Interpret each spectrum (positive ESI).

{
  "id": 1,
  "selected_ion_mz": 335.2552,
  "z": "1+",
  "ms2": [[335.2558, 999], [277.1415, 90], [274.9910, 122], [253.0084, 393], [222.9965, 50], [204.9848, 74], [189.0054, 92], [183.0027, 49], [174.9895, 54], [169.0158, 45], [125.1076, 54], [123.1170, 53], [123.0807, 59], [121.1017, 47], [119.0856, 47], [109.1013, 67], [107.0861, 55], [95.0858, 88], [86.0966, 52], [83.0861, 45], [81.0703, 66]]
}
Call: Low-mass fragments fit 125.1076 C7H13N2+, 123.1170 C9H15+, 123.0807 C8H11O+, 121.1017 C9H13+, 119.0856 C9H11+, 109.1013 C8H13+, 107.0861 C8H11+, 95.0858 C7H11+, 86.0966 C5H12N+, 83.0861 C6H11+, 81.0703 C6H9+. RT = 814 s

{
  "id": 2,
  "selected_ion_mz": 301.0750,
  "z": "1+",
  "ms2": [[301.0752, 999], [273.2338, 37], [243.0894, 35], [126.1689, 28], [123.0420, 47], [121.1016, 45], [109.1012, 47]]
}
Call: Tentative composition C14H13N4O2S+. RT = 815 s

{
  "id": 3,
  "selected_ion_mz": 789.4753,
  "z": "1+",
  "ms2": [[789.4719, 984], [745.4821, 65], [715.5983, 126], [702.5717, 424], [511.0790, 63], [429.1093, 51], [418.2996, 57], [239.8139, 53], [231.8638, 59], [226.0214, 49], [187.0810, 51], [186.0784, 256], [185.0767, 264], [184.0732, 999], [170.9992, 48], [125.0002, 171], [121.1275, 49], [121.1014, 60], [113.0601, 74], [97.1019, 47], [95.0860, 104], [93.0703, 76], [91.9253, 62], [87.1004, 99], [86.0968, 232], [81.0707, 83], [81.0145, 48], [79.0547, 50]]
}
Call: Low-mass fragments fit 121.1014 C9H13+, 113.0601 C6H9O2+, 95.0860 C7H11+, 93.0703 C7H9+, 86.0968 C5H12N+, 79.0547 C6H7+. RT = 816 s

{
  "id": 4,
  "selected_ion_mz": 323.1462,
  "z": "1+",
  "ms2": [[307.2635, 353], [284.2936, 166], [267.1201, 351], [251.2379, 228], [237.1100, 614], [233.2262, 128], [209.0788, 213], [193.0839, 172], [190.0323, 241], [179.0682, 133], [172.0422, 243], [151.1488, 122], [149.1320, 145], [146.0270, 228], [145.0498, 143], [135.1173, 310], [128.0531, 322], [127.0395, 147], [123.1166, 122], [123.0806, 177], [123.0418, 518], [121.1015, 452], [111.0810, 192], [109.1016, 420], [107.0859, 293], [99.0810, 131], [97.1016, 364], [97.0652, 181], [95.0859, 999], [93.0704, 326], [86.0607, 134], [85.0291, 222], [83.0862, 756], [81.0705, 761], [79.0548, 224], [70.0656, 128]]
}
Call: Low-mass fragments fit 151.1488 C11H19+, 145.0498 C6H9O4+, 135.1173 C10H15+, 127.0395 C6H7O3+, 123.1166 C9H15+, 123.0806 C8H11O+, 121.1015 C9H13+, 111.0810 C7H11O+, 109.1016 C8H13+, 107.0859 C8H11+, 99.0810 C6H11O+, 97.1016 C7H13+, 97.0652 C6H9O+, 95.0859 C7H11+, 93.0704 C7H9+, 86.0607 C4H8NO+, 85.0291 C4H5O2+, 83.0862 C6H11+, 81.0705 C6H9+, 79.0548 C6H7+, 70.0656 C4H8N+. RT = 817 s

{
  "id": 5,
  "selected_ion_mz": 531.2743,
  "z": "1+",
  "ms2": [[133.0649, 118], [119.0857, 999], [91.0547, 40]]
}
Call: Candidate ion formulas, none certain: C33H39O6+, score 0.81; C28H44NaO6S+, score 0.15. If C33H39O6+: assigned ions: 133.0649 C9H9O+, 119.0857 C9H11+, 91.0547 C7H7+. RT = 818 s

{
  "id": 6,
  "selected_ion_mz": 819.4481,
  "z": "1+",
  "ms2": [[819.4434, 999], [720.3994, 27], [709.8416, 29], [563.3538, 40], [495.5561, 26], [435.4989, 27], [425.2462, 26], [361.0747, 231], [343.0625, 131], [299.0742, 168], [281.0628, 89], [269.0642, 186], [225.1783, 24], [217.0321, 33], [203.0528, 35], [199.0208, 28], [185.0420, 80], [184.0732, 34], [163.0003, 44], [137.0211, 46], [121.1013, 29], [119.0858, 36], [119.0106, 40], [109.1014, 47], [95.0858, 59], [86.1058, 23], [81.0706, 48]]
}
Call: Low-mass fragments fit 121.1013 C9H13+, 119.0858 C9H11+, 109.1014 C8H13+, 95.0858 C7H11+, 81.0706 C6H9+. RT = 818 s

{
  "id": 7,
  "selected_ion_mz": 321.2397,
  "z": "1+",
  "ms2": [[321.2398, 999, "C18H34NaO3+ precursor"], [303.3061, 27], [280.2632, 207], [263.2373, 90, "C18H31O+ (H3NaO2 lost)"], [263.1617, 39, "C14H24NaO3+ (C4H10 lost)"], [262.9768, 28], [261.1474, 31], [245.2265, 40, "C18H29+ (H5NaO3 lost)"], [165.1643, 26, "C12H21+"], [151.1120, 30, "C10H15O+"], [145.1010, 27, "C11H13+"], [139.1120, 30, "C9H15O+"], [137.1323, 34, "C10H17+"], [133.1015, 42, "C10H13+"], [123.1169, 48, "C9H15+"], [121.1014, 54, "C9H13+"], [111.0812, 24, "C7H11O+"], [109.1013, 84, "C8H13+"], [107.0859, 42, "C8H11+"], [100.0885, 24], [97.1016, 96, "C7H13+"], [95.0860, 153, "C7H11+"], [93.0704, 69, "C7H9+"], [83.0862, 135, "C6H11+"], [81.0708, 123, "C6H9+"], [79.0547, 29, "C6H7+"]]
}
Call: Tentative composition C18H34NaO3+. This scan alone may not settle the call. RT = 820 s

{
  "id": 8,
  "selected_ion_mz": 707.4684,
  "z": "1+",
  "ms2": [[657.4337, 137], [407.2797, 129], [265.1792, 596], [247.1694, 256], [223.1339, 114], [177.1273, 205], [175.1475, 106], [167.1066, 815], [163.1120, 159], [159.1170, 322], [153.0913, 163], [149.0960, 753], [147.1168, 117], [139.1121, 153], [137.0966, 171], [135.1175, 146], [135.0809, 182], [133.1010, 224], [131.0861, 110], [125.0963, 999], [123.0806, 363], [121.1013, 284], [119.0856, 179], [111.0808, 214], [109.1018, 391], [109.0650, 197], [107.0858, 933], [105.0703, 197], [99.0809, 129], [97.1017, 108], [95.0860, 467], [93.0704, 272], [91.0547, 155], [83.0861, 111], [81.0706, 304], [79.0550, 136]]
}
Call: Low-mass fragments fit 163.1120 C11H15O+, 159.1170 C12H15+, 153.0913 C9H13O2+, 149.0960 C10H13O+, 147.1168 C11H15+, 139.1121 C9H15O+, 137.0966 C9H13O+, 135.1175 C10H15+, 135.0809 C9H11O+, 133.1010 C10H13+, 131.0861 C10H11+, 125.0963 C8H13O+, 123.0806 C8H11O+, 121.1013 C9H13+, 119.0856 C9H11+, 111.0808 C7H11O+, 109.1018 C8H13+, 109.0650 C7H9O+, 107.0858 C8H11+, 105.0703 C8H9+, 99.0809 C6H11O+, 97.1017 C7H13+, 95.0860 C7H11+, 93.0704 C7H9+, 91.0547 C7H7+, 83.0861 C6H11+, 81.0706 C6H9+. Commonly read as 91.0547 (benzyl or tropylium), though other structures fit. Candidate ion formulas, none certain: C35H67N2O12+, score 0.38; C47H63O5+, score 0.09. RT = 821 s

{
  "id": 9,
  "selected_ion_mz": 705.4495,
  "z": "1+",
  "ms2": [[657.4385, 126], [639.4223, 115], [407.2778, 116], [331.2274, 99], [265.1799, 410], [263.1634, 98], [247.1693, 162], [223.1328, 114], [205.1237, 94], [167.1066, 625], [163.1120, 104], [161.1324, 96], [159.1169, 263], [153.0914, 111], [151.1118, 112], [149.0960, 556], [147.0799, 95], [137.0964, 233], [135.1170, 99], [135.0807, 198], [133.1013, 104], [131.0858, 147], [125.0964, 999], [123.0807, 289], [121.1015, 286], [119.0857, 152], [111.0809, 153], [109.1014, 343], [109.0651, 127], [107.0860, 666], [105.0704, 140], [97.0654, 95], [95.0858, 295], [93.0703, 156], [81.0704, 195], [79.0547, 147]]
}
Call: Low-mass fragments fit 163.1120 C11H15O+, 161.1324 C12H17+, 159.1169 C12H15+, 153.0914 C9H13O2+, 151.1118 C10H15O+, 149.0960 C10H13O+, 137.0964 C9H13O+, 135.1170 C10H15+, 135.0807 C9H11O+, 133.1013 C10H13+, 131.0858 C10H11+, 125.0964 C8H13O+, 123.0807 C8H11O+, 121.1015 C9H13+, 119.0857 C9H11+, 111.0809 C7H11O+, 109.1014 C8H13+, 109.0651 C7H9O+, 107.0860 C8H11+, 105.0704 C8H9+, 97.0654 C6H9O+, 95.0858 C7H11+, 93.0703 C7H9+, 81.0704 C6H9+, 79.0547 C6H7+. Candidate ion formulas, none certain: C40H66O8P+, score 0.30. RT = 821 s

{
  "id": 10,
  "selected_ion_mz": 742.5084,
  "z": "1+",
  "ms2": [[675.4465, 427, "C39H63O9+ (CH9NO2 lost)"], [657.4359, 477, "C39H61O8+ (CH11NO3 lost)"], [639.4256, 163, "C39H59O7+"], [601.5189, 594, "C39H69O4+"], [449.2894, 107, "C26H41O6+"], [407.2793, 100, "C24H39O5+"], [349.2374, 120, "C21H33O4+"], [265.1797, 229, "C16H25O3+"], [247.1692, 147, "C16H23O2+"], [207.1379, 104, "C13H19O2+"], [177.1273, 132, "C12H17O+"], [167.1067, 316, "C10H15O2+"], [163.1116, 87, "C11H15O+"], [159.1169, 198, "C12H15+"], [153.0909, 105, "C9H13O2+"], [149.1324, 124, "C11H17+"], [149.0961, 628, "C10H13O+"], [137.0961, 157, "C9H13O+"], [135.1168, 135, "C10H15+"], [135.0805, 193, "C9H11O+"], [133.1013, 165, "C10H13+"], [125.0963, 999, "C8H13O+"], [123.0806, 304, "C8H11O+"], [121.1014, 227, "C9H13+"], [119.0858, 168, "C9H11+"], [111.0807, 97, "C7H11O+"], [109.1015, 303, "C8H13+"], [109.0651, 145, "C7H9O+"], [107.0859, 751, "C8H11+"], [105.0703, 156, "C8H9+"], [97.1016, 95, "C7H13+"], [95.0860, 430, "C7H11+"], [93.0704, 192, "C7H9+"], [83.0861, 145, "C6H11+"], [81.0705, 370, "C6H9+"], [79.0548, 125, "C6H7+"]]
}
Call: [M+NH4]+ of C40H68O11; best candidate, uncertain: Nigericin, COC1CC(CC2CCC(C)C(C(C)C(=O)O)O2)OC2(OC(C)(C3CCC(C)(C4OC(C5OC(O)(CO)C(C)CC5C)CC4C)O3)CC2C)C1C. RT = 822 s.
Ranked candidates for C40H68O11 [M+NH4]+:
- 0.51 Nigericin, COC1CC(CC2CCC(C)C(C(C)C(=O)O)O2)OC2(OC(C)(C3CCC(C)(C4OC(C5OC(O)(CO)C(C)CC5C)CC4C)O3)CC2C)C1C
- 0.12 Abierixin, COC1CC(CC(O)CCC(C)C=C(C)C(=O)O)OC2(OC(C)(C3CCC(C)(C4OC(C5OC(O)(CO)C(C)CC5C)CC4C)O3)CC2C)C1C
- 0.04 CC1CC(C)C(O)(CO)OC1C1CC(C)C(C2(C)CCC(C3(C)CC(C)C4(OC(CC5CCC(C)C(C(C)C(=O)O)O5)CC(CO)C4C)O3)O2)O1
- 0.33 something else

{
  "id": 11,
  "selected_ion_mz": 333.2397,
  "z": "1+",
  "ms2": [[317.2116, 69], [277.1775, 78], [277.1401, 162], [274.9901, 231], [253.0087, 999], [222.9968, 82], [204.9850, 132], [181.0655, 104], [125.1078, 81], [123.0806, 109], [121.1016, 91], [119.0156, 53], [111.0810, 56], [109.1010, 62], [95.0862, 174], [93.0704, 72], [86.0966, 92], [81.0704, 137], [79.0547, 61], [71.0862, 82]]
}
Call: The ion is C19H34NaO3+. Another ion of the same compound would help confirm this. Some main peaks are unassigned, so the spectrum may be mixed. RT = 823 s

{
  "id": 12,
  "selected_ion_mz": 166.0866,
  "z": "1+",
  "ms2": [[166.0858, 61, "C9H12NO2+ precursor"], [149.0710, 35], [148.0866, 25], [138.1025, 38], [133.9745, 47], [131.0493, 22], [125.0820, 21], [125.0710, 45], [124.0871, 481], [120.0810, 999, "C8H10N+ (CH2O2 lost)"], [116.9721, 68], [115.9644, 116], [107.0607, 25], [107.0495, 21], [103.0547, 64, "C8H7+ (CH5NO2 lost)"], [84.0449, 23]]
}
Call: [M+H]+ of C9H11NO2; best candidate, uncertain: Phenylalanine, NC(Cc1ccccc1)C(=O)O. RT = 824 s.
Ranked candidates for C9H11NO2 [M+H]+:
- 0.64 Phenylalanine, NC(Cc1ccccc1)C(=O)O
- 0.36 something else

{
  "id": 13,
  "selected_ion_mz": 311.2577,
  "ms2": [[311.2560, 289, "C19H35O3+ precursor"], [279.2318, 817, "C18H31O2+ (CH4O lost)"], [261.2212, 199, "C18H29O+ (CH6O2 lost)"], [251.2367, 219, "C17H31O+ (C2H4O2 lost)"], [243.2107, 89, "C18H27+ (CH8O3 lost)"], [237.1102, 96], [233.2262, 120, "C17H29+ (C2H6O3 lost)"], [183.1380, 999, "C11H19O2+"], [169.1585, 196, "C11H21O+"], [169.1220, 109, "C10H17O2+"], [153.1273, 262, "C10H17O+"], [151.1480, 64, "C11H19+"], [149.1325, 73, "C11H17+"], [141.1274, 619, "C9H17O+"], [139.1116, 107, "C9H15O+"], [135.1169, 225, "C10H15+"], [133.1012, 60, "C10H13+"], [131.0857, 60, "C10H11+"], [125.0964, 58, "C8H13O+"], [123.1169, 282, "C9H15+"], [123.0806, 88, "C8H11O+"], [123.0419, 98], [121.1014, 424, "C9H13+"], [119.0858, 74, "C9H11+"], [109.1015, 348, "C8H13+"], [107.0858, 217, "C8H11+"], [97.1016, 128, "C7H13+"], [97.0652, 106, "C6H9O+"], [95.0860, 575, "C7H11+"], [93.0703, 334, "C7H9+"], [91.0547, 63, "C7H7+"], [83.0861, 272, "C6H11+"], [83.0497, 80, "C5H7O+"], [81.0704, 785, "C6H9+"], [79.0548, 181, "C6H7+"], [71.0862, 422, "C5H11+"]]
}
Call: Likely the lipid FA 18:2;O methyl ester (C19H34O3, [M+H]+). RT = 825 s

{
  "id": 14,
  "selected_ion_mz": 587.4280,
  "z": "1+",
  "ms2": [[587.4285, 999, "C34H60NaO6+ precursor"], [569.4176, 149, "C34H58NaO5+ (H2O lost)"], [387.2141, 113, "C21H32NaO5+"], [123.0423, 9, "C5H8NaO2+"], [81.0706, 6, "C6H9+"]]
}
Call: C34H60NaO6+; most likely C34H60O6 as [M+Na]+. No structure assigned. RT = 825 s.
Ranked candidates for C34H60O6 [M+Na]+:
- 0.07 CCCCCCCCCCCC(O)C1CCC(C(O)CCC=CCCCCCCC2CC(CC(C)=O)C(=O)O2)O1
- 0.05 CCCCCCCCCCC(O)C1CCC(C2CCC(C(O)CCCCCCCCCC3=CC(C)OC3=O)O2)O1
- 0.88 something else

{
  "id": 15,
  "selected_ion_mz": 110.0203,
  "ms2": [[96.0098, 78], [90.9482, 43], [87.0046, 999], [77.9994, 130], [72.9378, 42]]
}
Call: Probably not a sample metabolite as such: magnesium adduct ion, MgC2H4N3O+. This scan alone may not settle the call. RT = 826 s

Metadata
Sample origin: Streptomyces clavuligerus
Acquired on: Q Exactive
Extract: methanol
Genotype: nocE overexpression
Project: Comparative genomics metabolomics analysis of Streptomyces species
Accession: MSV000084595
